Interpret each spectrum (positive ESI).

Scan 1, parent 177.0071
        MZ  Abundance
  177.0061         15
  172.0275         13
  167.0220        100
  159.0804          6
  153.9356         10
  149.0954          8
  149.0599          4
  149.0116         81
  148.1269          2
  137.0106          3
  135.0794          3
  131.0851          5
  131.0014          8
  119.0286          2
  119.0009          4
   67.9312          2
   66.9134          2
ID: Reads as metal adduct ion. (p = 0.89). Observed at 422 s.

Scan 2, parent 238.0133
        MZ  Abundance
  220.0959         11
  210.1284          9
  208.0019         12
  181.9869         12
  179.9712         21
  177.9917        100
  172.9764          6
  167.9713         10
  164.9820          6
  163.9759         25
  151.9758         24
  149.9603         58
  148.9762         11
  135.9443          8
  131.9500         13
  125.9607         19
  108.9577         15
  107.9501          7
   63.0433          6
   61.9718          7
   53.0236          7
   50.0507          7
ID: Reads as inorganic or metal-containing ion. (p = 0.80). Observed at 860 s.

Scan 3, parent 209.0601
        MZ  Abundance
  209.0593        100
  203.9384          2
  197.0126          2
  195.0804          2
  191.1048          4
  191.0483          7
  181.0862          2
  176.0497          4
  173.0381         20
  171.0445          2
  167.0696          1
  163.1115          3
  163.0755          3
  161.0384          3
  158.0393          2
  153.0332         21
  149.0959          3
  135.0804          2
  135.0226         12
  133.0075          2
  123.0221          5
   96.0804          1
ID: Neutral losses: H2O to 191.0483, 2 H2O to 173.0381. Tentative formulas, best first: C14H9O2+ (score 0.94, explains 48%). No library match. Observed at 888 s.

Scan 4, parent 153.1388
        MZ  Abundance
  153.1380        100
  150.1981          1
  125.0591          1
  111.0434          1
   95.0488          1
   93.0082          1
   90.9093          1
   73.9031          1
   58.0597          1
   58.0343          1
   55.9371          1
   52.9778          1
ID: Ion formula probably C9H17N2+. This scan alone may not settle the call. Observed at 489 s.

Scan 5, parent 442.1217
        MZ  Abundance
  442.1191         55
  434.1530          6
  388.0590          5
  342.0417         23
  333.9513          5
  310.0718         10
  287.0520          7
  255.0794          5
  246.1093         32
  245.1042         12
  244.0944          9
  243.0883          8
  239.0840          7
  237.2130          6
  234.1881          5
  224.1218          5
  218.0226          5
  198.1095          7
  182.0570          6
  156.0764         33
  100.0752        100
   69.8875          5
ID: Low-mass fragments fit 156.0764 C6H10N3O2+, 100.0752 C5H10NO+. Formula: undetermined. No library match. Observed at 468 s.

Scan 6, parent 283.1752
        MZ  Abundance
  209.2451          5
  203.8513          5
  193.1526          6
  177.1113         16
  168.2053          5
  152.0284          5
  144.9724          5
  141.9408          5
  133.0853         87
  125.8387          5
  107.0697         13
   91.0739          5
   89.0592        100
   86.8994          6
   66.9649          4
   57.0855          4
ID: Likely Hexaethylene glycol, OCCOCCOCCOCCOCCOCCO or a close isomer (C12H26O7, [M+H]+). Class: Organooxygen compounds. (p = 0.78). Observed at 521 s.
Structure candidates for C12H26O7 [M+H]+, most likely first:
Hexaethylene glycol, OCCOCCOCCOCCOCCOCCO (0.40)
not listed (0.60)
Peak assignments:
177.1113: C8H17O4+
133.0853: C6H13O3+
107.0697: C4H11O3+
89.0592: C4H9O2+

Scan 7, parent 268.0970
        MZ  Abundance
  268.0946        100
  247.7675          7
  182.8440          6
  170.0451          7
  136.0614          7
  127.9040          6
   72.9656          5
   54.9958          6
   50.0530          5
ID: Ion formula probably C16H14NO3+. This scan alone may not settle the call. Observed at 463 s.

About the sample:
MS platform: LTQ Orbitrap Elite
This injection: run type: pooled QC
Project: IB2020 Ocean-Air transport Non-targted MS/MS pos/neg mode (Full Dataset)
